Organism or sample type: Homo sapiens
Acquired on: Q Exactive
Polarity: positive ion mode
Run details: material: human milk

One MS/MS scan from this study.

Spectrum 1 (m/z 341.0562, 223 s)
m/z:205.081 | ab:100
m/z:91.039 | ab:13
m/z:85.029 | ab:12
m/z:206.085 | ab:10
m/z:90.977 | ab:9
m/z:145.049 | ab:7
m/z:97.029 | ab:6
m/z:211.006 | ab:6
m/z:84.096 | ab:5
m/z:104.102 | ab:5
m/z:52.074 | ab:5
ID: By mass alone: 97.029 C5H5O2+, 91.039 C3H7O3+, 85.029 C4H5O2+.
